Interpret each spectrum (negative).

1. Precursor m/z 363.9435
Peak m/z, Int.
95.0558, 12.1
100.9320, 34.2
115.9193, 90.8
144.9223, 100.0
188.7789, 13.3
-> Reads as inorganic or metal-containing ion. A better scan would help confirm this. Estimated probability 0.78. tR 38.7 min. Collision energy 21.5.

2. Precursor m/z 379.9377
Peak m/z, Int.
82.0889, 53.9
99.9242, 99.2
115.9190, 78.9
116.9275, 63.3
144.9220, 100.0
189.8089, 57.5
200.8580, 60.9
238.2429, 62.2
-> Reads as inorganic or metal-containing ion. Estimated probability 0.80. tR 38.7 min. Collision energy 21.5.

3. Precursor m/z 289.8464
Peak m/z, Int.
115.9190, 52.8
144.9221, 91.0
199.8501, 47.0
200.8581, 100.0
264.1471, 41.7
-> Reads as inorganic or metal-containing ion. Estimated probability 0.80. tR 38.8 min. Collision energy 21.5.

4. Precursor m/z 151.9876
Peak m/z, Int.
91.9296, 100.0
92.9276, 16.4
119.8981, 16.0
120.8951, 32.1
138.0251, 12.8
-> Reads as inorganic or metal-containing ion. Estimated probability 0.80. tR 38.7 min. Collision energy 21.5.

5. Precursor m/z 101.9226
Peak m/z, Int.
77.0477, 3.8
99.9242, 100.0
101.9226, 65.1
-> Reads as inorganic or metal-containing ion. A better scan would help confirm this. Estimated probability 0.78. The spectrum may be mixed. tR 38.9 min. Collision energy 21.5.

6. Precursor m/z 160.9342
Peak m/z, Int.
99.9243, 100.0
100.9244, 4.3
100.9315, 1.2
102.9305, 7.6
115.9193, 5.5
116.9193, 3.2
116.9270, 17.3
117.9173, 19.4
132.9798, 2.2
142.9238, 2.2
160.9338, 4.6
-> Reads as inorganic or metal-containing ion. Estimated probability 0.80. The spectrum may be mixed. tR 38.8 min. Collision energy 21.5.

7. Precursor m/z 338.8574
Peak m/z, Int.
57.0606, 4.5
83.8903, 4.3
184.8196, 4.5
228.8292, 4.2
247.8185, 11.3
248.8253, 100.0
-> Reads as inorganic or metal-containing ion. Estimated probability 0.65. tR 38.7 min. Collision energy 21.5.

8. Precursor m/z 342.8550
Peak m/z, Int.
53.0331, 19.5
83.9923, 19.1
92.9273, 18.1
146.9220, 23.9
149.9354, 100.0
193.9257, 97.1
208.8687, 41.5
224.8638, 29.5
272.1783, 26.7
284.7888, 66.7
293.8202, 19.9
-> Reads as inorganic or metal-containing ion. Estimated probability 0.80. tR 38.8 min. Collision energy 21.5.

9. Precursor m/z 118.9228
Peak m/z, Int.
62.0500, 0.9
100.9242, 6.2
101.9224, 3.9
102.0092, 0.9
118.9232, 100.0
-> Reads as inorganic or metal-containing ion. Estimated probability 0.65. The spectrum may be mixed. tR 38.9 min. Collision energy 21.5.

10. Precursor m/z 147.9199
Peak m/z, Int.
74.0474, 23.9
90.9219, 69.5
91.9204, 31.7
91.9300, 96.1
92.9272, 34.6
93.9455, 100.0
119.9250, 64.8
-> Reads as inorganic or metal-containing ion. Estimated probability 0.80. tR 38.7 min. Collision energy 21.5.

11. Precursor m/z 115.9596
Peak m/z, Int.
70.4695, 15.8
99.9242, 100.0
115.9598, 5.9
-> Reads as inorganic or metal-containing ion. A better scan would help confirm this. Estimated probability 0.78. The spectrum may be mixed. tR 38.7 min. Collision energy 21.5.

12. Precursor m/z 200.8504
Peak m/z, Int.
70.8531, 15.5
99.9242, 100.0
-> Reads as inorganic or metal-containing ion. A better scan would help confirm this. Estimated probability 0.78. The spectrum may be mixed. tR 38.7 min. Collision energy 21.5.

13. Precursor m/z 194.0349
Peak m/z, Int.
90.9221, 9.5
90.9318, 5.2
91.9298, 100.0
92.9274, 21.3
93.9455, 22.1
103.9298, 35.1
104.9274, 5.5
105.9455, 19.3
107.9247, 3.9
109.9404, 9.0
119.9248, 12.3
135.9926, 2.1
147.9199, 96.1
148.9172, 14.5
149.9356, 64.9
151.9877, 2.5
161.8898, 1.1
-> Reads as inorganic or metal-containing ion. Estimated probability 0.80. The spectrum may be mixed. tR 38.7 min. Collision energy 21.5.

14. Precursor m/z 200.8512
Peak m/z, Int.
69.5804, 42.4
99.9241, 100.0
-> Reads as inorganic or metal-containing ion. A better scan would help confirm this. Estimated probability 0.78. The spectrum may be mixed. tR 38.9 min. Collision energy 21.5.

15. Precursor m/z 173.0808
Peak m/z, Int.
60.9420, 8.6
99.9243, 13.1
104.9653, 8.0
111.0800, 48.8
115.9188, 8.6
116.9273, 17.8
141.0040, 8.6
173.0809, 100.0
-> Reads as inorganic or metal-containing ion. A better scan would help confirm this. Estimated probability 0.78. tR 38.8 min. Collision energy 21.5.

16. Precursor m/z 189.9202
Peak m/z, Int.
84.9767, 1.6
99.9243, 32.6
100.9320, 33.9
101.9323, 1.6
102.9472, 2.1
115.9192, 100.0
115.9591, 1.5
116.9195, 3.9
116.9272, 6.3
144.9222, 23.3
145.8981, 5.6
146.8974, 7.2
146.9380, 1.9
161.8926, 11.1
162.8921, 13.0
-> Reads as inorganic or metal-containing ion. Estimated probability 0.80. tR 38.8 min. Collision energy 21.5.

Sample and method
Organism or sample type: Solanum lycopersicum
Acquired on: Thermo Q Exactive Plus Orbitrap
Preparation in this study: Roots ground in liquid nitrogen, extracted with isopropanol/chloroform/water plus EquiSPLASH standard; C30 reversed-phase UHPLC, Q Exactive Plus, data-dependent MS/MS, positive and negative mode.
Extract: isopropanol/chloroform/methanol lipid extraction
Material: roots
Strain: Moneymaker
Method: C30 reversed phase, negative mode
Treatment: control (no waterlogging)
Study: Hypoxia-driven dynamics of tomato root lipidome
